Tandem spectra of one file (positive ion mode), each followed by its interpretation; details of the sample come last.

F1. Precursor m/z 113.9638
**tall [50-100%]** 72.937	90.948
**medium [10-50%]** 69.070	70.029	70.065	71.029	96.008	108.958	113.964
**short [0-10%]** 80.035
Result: Reads as iron adduct ion (FeC2H4NO+). tR 0.9 min.

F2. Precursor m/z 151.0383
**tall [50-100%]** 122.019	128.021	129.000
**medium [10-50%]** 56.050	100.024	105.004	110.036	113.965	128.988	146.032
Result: Best ion formula, uncertain: C8H7O3+. This scan alone may not settle the call. Much of the strong signal is not assigned to this ion. tR 1.1 min.

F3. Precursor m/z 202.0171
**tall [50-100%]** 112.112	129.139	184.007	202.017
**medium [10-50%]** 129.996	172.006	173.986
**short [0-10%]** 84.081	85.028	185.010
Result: Assigned ions: 184.007 C7H6NO3S+, 173.986 C5H4NO4S+, 172.006 C6H6NO3S+. Best ion formula, uncertain: C7H8NO4S+. tR 1.2 min.

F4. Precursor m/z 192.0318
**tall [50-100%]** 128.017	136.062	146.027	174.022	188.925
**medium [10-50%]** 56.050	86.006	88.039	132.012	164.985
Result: Fragment formulas: 174.022 C6H8NO3S+, 146.027 C5H8NO2S+. C6H10NO4S+; most likely C6H9NO4S as [M+H]+. No structure assigned. Class: Carboxylic acids and derivatives. tR 0.9 min.
Structure candidates for C6H9NO4S [M+H]+, most likely first: 0.47 2-(carboxymethyl)-1,3-thiazolidine-4-carboxylic acid, O=C(O)CC1NC(C(=O)O)CS1; 0.07 thiomorpholine-3,5-dicarboxylic acid, O=C(O)C1CSCC(C(=O)O)N1; 0.06 2-methyl-1,3-thiazolidine-2,4-dicarboxylic acid, CC1(C(=O)O)NC(C(=O)O)CS1; 0.05 2-(2-hydroxyacetyl)-1,3-thiazolidine-4-carboxylic acid, O=C(O)C1CSC(C(=O)CO)N1; 0.35 something else

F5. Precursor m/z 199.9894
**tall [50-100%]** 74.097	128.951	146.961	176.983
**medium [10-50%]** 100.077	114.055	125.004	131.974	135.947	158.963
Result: Reads as inorganic or metal-containing ion. tR 1.3 min.

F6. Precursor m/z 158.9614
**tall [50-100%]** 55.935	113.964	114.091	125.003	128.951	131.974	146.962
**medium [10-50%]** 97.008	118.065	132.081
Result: Reads as inorganic or metal-containing ion. tR 1.1 min.

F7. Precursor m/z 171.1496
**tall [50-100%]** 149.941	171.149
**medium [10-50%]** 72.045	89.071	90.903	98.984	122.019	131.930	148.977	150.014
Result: Main product ions: 89.071 C3H9N2O+, 72.045 C3H6NO+. Best ion formula, uncertain: C9H19N2O+. Much of the strong signal is not assigned to this ion. tR 1.0 min.

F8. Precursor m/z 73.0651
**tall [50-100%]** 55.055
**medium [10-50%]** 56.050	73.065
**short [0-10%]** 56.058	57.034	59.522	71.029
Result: Assigned ions: 57.034 C3H5O+, 55.055 C4H7+. C4H9O+; most likely C4H8O as [M+H]+. No structure assigned. Class: Organooxygen compounds. tR 0.8 min.
Structure candidates for C4H8O [M+H]+, most likely first: 0.39 2-methylpropanal, CC(C)C=O; 0.11 Butanone, CCC(C)=O; 0.50 something else

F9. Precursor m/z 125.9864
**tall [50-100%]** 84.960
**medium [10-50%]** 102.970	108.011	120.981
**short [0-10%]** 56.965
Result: Reads as calcium adduct ion (CaC3H4NO2+). tR 1.3 min.

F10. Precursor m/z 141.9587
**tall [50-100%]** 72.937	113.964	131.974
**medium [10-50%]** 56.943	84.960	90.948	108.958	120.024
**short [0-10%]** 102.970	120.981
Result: Reads as inorganic or metal-containing ion. tR 1.1 min.

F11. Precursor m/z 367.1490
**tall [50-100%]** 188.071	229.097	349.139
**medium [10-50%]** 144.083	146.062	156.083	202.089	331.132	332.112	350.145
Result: Peaks explained: 349.139 C17H21N2O6+, 332.112 C17H18NO6+, 229.097 C13H13N2O2+, 188.071 C11H10NO2+. [M+H]+ of C17H22N2O7; probably 1-beta-D-Glucopyranosyl-L-tryptophan, NC(Cc1cn(C2OC(CO)C(O)C(O)C2O)c2ccccc12)C(=O)O or a near isomer. tR 1.0 min.
Structure candidates for C17H22N2O7 [M+H]+, most likely first: 0.30 Tryptophan 2-C-mannoside, NC(Cc1c(C2OC(CO)C(O)C(O)C2O)[nH]c2ccccc12)C(=O)O; 0.22 1-beta-D-Glucopyranosyl-L-tryptophan, NC(Cc1cn(C2OC(CO)C(O)C(O)C2O)c2ccccc12)C(=O)O; 0.03 O=C(O)C1Cc2c([nH]c3ccccc23)C(C(O)C(O)C(O)C(O)CO)N1; 0.45 something else

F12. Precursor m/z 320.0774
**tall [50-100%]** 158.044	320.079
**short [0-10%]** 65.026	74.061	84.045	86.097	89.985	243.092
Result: Fragment formulas: 243.092 C9H15N4O2S+, 158.044 C5H5N5Na+, 86.097 C5H12N+, 84.045 C4H6NO+, 74.061 C3H8NO+. [M+Na]+ of C11H15N5O3S; probably 5'-methylthioadenosine, CSCC1OC(n2cnc3c(N)ncnc32)C(O)C1O or a near isomer. tR 1.1 min.
Structure candidates for C11H15N5O3S [M+Na]+, most likely first: 0.20 5'-methylthioadenosine, CSCC1OC(n2cnc3c(N)ncnc32)C(O)C1O; 0.04 CSC1C(O)C(CO)OC1n1cnc2c(N)ncnc21; 0.76 something else

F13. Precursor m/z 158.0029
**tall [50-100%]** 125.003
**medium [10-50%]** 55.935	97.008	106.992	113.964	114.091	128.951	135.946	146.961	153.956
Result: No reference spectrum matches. No formula scored well. tR 1.1 min.

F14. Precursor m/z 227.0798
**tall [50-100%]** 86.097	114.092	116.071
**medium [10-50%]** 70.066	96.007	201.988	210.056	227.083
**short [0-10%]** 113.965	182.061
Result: Best ion formula, uncertain: C11H12N2NaO2+. The call may need more than this one scan. tR 1.2 min.

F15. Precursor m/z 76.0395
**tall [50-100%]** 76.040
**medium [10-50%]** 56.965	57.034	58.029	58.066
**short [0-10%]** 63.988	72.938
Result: Ion formula C2H6NO2+; adduct and structure open. tR 1.0 min.

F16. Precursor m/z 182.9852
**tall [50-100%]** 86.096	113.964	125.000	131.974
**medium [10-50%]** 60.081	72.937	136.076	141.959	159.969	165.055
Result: Reads as iron adduct ion (FeC5H7N2O2+). tR 0.9 min.

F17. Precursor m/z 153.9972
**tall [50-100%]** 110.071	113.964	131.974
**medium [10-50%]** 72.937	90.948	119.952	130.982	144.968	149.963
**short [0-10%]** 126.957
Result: Reads as inorganic or metal-containing ion. tR 1.1 min.

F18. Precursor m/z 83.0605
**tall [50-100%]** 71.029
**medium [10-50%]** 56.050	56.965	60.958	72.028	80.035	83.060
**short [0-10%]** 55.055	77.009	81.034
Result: Best ion formula, uncertain: C4H7N2+. The call may need more than this one scan. Much of the strong signal is not assigned to this ion. tR 1.1 min.

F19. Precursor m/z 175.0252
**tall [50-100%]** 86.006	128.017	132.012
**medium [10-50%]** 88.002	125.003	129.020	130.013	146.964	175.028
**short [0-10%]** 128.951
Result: C6H8NO3S+; most likely C6H7NO3S as [M+H]+. No structure assigned. What was isolated is the M+1 isotope of that ion. tR 1.3 min.

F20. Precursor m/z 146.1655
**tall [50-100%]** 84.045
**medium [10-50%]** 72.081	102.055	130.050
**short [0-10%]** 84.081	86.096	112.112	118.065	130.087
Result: Fragment formulas: 86.096 C5H12N+, 72.081 C4H10N+. Ion formula C7H20N3+; adduct and structure open. Much of the strong signal is not assigned to this ion. tR 1.0 min.

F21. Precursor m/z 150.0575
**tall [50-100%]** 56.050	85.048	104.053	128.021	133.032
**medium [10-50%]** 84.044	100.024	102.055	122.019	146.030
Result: Fragment formulas: 133.032 C5H9O2S+, 104.053 C4H10NS+, 102.055 C4H8NO2+, 84.044 C4H6NO+, 56.050 C3H6N+. Likely Methionine, CSCCC(N)C(=O)O (C5H11NO2S, [M+H]+). Much of the strong signal is not assigned to this ion. tR 0.9 min.

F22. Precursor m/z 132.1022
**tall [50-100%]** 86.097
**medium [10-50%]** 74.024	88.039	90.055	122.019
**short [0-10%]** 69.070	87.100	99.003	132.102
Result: Assigned ions: 90.055 C3H8NO2+, 88.039 C3H6NO2+, 86.097 C5H12N+, 74.024 C2H4NO2+, 69.070 C5H9+. [M+H]+ of C6H13NO2; a weak lead is Leucine, CC(C)CC(N)C(=O)O or something close to it. Class: Carboxylic acids and derivatives. tR 1.0 min.
Structure candidates for C6H13NO2 [M+H]+, most likely first: 0.62 Leucine, CC(C)CC(N)C(=O)O; 0.05 Isoleucine, CCC(C)C(N)C(=O)O; 0.33 something else

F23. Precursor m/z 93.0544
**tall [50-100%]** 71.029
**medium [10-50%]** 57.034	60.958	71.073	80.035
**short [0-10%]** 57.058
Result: Ion formula C3H9O3+; adduct and structure open. Much of the strong signal is not assigned to this ion. tR 1.1 min.

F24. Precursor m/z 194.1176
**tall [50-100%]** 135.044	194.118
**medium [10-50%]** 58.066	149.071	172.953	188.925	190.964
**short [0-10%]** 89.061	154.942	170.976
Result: Fragments: 135.044 C8H7O2+, 58.066 C3H8N+. Ion formula C11H16NO2+; adduct and structure open. tR 1.0 min.

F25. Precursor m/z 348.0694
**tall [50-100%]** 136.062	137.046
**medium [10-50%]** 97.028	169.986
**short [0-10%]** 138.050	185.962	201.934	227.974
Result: Main product ions: 137.046 C5H5N4O+, 136.062 C5H6N5+. Likely adenosine 5'-monophosphate, Nc1ncnc2c1ncn2C1OC(COP(=O)(O)O)C(O)C1O (C10H14N5O7P, [M+H]+). Class: Purine nucleotides. tR 0.8 min.
Structure candidates for C10H14N5O7P [M+H]+, most likely first: 0.73 adenosine 5'-monophosphate, Nc1ncnc2c1ncn2C1OC(COP(=O)(O)O)C(O)C1O; 0.04 2'-Adenylic acid, Nc1ncnc2c1ncn2C1OC(CO)C(O)C1OP(=O)(O)O; 0.03 3'-AMP, Nc1ncnc2c1ncn2C1OC(CO)C(OP(=O)(O)O)C1O; 0.20 something else

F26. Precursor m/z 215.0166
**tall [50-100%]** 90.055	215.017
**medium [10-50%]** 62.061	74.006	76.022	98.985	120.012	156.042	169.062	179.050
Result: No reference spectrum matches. No formula scored well. tR 0.8 min.

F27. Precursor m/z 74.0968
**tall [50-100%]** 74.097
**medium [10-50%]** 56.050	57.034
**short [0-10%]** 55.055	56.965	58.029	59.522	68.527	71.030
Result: Best ion formula, uncertain: C4H12N+. tR 1.2 min.

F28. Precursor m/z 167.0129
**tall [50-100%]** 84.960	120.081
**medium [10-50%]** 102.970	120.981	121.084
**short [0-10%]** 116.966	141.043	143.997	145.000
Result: Reads as calcium adduct ion (CaC5H7N2O2+). tR 1.0 min.

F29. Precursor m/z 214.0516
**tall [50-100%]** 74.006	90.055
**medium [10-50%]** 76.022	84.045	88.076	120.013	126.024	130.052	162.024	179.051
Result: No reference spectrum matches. No formula scored well. By mass alone: 90.055 C3H8NO2+. tR 0.8 min.

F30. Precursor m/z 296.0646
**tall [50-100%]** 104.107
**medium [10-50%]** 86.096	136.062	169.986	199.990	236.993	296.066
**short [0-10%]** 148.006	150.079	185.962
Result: Likely Glycero-3-phosphocholine, C[N+](C)(C)CCOP(=O)([O-])OCC(O)CO (C8H20NO6P, [M+K]+). This scan alone may not settle the call. tR 0.8 min.
Structure candidates for C8H20NO6P [M+K]+, most likely first: 0.82 Glycero-3-phosphocholine, C[N+](C)(C)CCOP(=O)([O-])OCC(O)CO; 0.18 something else

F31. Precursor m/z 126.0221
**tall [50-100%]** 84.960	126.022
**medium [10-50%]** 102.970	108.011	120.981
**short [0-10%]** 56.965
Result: Taurine, NCCS(=O)(=O)O; C2H7NO3S, [M+H]+. No standard was run. Much of the strong signal is not assigned to this ion. tR 1.0 min.

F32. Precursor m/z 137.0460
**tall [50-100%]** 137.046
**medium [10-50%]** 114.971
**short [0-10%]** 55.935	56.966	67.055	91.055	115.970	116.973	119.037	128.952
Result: Best ion formula, uncertain: C5H5N4O+. This scan alone may not settle the call. tR 1.3 min.

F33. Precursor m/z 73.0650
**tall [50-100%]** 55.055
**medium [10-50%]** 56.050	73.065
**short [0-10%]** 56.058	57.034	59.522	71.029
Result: Assigned ions: 57.034 C3H5O+, 55.055 C4H7+. C4H9O+; most likely C4H8O as [M+H]+. No structure assigned. tR 1.0 min.
Structure candidates for C4H8O [M+H]+, most likely first: 0.39 2-methylpropanal, CC(C)C=O; 0.11 Butanone, CCC(C)=O; 0.50 something else

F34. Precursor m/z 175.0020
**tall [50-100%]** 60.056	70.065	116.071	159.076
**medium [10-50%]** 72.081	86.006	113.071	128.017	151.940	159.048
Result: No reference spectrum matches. No formula scored well. tR 0.9 min.

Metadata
Source: Mus musculus
Acquired on: Q-Exactive
Preparation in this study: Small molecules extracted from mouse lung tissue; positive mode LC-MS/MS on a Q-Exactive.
Material: lung tissue
Treatment: intermittent hypoxia/hypercapnia (IHH)
Genotype: LDLR knockout
Setting: In chamber
Method: positive mode LC-MS/MS, Q-Exactive
Latitude and longitude as deposited: 32.84 N, 117.26 W
Time: 4 weeks
Medium: high-fat diet
Title: Mouse Lung Tissue Extract
